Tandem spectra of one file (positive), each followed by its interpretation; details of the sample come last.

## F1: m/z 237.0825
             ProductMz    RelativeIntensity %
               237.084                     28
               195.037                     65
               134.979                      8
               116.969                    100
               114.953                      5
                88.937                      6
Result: Likely calcium adduct ion: CaC8H21O3S+. tR 11.0 min.

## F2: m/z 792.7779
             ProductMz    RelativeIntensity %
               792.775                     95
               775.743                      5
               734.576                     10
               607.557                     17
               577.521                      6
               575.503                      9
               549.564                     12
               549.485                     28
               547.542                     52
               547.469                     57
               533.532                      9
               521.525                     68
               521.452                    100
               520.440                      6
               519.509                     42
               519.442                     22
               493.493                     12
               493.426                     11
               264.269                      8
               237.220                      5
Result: Ion formula probably C51H102NO4+. Another ion of the same compound would help confirm this. tR 11.0 min.

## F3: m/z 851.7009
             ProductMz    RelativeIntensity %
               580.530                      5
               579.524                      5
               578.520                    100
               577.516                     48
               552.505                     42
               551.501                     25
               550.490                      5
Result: Ion formula probably C53H96NaO6+. tR 11.1 min.

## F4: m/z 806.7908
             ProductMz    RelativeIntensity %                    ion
               806.793                    100 C52H104NO4+ (precursor)
               789.769                      4 C52H101O4+ (NH3 lost)
               691.648                      3
               561.559                     18            C38H73O2+
               535.544                     72            C36H71O2+
               533.528                     74            C36H69O2+
               507.515                     15            C34H67O2+
Result: Ion formula probably C52H104NO4+. tR 11.2 min.

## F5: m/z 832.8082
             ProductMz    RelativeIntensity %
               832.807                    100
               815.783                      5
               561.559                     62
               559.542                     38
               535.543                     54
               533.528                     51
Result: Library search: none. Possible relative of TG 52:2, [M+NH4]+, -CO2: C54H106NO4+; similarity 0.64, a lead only. No formula scored well. tR 11.2 min.

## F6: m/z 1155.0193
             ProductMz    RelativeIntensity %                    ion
              1155.018                    100 C73H136NO8+ (precursor)
              1137.995                      8 C73H133O8+ (NH3 lost)
               883.771                     11           C57H103O6+
               881.755                     20           C57H101O6+
               857.756                      9           C55H101O6+
               855.739                     38            C55H99O6+
               603.533                     18
               601.516                     22
               599.502                      7
               577.518                      6
               575.501                     14
               573.483                      8
Result: Tentatively CCCCCC=CCC=CCCCCCCCC(=O)OCC(COC(=O)CCCCCCCC=CCC=CCCCCC)OC(=O)CCCCCC(CCCCCCCCCCC)OC(=O)CCCCCCCCCCCCCCC or a related isomer (C73H132O8, [M+NH4]+). Class: Glycerolipids. tR 11.2 min.
Structure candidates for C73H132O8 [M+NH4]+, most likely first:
- CCCCCC=CCC=CCCCCCCCC(=O)OCC(COC(=O)CCCCCCCC=CCC=CCCCCC)OC(=O)CCCCCCCC(CCCCCCCCC)OC(=O)CCCCCCCCCCCCCCC 22%
- CCCCCC=CCC=CCCCCCCCC(=O)OCC(COC(=O)CCCCCCCC=CCC=CCCCCC)OC(=O)CCCCCC(CCCCCCCCCCC)OC(=O)CCCCCCCCCCCCCCC 18%
- CCCCCC=CCC=CCCCCCCCC(=O)OCC(COC(=O)CCCCCCCC=CCC=CCCCCC)OC(=O)CCCC(CCCCCCCCCCCCC)OC(=O)CCCCCCCCCCCCCCC 13%
- something else 47%

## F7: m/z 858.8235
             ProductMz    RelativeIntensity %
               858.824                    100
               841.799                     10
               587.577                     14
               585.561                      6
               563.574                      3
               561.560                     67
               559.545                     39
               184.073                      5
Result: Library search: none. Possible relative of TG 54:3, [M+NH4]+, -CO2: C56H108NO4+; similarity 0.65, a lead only. No formula scored well. Mass differences fit NH3 to 841.799. tR 11.3 min.

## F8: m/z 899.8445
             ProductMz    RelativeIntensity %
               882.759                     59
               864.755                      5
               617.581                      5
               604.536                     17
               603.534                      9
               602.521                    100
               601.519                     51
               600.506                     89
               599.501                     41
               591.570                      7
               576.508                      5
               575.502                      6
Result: Ion formula probably C59H111O5+. Another ion of the same compound would help confirm this. tR 11.3 min.

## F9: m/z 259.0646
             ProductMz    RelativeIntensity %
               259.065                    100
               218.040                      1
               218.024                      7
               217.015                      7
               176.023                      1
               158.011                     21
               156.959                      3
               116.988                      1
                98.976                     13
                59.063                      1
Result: Likely iron adduct ion: FeC13H17NO+. tR 11.3 min.

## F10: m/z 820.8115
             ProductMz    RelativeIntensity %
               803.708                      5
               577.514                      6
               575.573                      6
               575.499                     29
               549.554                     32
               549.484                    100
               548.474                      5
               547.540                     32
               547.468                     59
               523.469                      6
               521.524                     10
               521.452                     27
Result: Ion formula probably C53H106NO4+. Another ion of the same compound would help confirm this. Much of the strong signal is not assigned to this ion. tR 11.3 min.

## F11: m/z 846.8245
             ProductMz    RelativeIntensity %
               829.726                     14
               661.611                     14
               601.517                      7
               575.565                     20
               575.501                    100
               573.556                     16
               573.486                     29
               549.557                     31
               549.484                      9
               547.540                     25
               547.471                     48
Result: Ion formula probably C55H108NO4+. Another ion of the same compound would help confirm this. tR 11.3 min.

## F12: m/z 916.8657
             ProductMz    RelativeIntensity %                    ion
               899.837                     26 C59H111O5+ (NH3 lost)
               645.613                     31            C43H81O3+
               643.598                     20            C43H79O3+
               619.599                    100            C41H79O3+
               617.583                     86            C41H77O3+
               603.532                      8            C39H71O4+
               601.513                     19
               575.501                     10            C37H67O4+
                59.063                      7
Result: Ion formula probably C59H114NO5+. tR 11.3 min.

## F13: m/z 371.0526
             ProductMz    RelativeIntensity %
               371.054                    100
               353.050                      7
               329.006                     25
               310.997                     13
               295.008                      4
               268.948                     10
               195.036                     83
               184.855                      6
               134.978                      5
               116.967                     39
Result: Reads as metal adduct ion. tR 11.3 min.

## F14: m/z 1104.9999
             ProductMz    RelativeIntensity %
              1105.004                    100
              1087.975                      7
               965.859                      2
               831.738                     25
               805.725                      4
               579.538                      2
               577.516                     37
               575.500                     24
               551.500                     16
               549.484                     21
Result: Ion formula C69H134NO8+; adduct and structure open. tR 11.4 min.

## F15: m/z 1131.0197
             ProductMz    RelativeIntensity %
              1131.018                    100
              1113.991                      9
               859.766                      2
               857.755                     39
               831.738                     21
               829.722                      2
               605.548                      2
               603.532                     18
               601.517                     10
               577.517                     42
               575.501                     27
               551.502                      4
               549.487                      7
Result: C71H136NO8+; most likely C71H132O8 as [M+NH4]+. No structure assigned. tR 11.4 min.

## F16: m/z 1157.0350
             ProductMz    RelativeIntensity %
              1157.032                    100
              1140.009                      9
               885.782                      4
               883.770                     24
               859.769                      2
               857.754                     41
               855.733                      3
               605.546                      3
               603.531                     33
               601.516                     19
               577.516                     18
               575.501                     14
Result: C73H138NO8+; most likely C73H134O8 as [M+NH4]+. No structure assigned. tR 11.4 min.

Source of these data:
Organism: Mus musculus
Study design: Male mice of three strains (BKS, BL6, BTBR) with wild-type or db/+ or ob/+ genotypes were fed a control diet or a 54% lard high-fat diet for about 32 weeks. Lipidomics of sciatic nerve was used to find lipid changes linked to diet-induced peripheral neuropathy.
Treatment: control diet
Genotype: wild type
Time: 36 weeks of age
Method: QTOF positive mode
Strain: BTBR
Material: sciatic nerve
Study: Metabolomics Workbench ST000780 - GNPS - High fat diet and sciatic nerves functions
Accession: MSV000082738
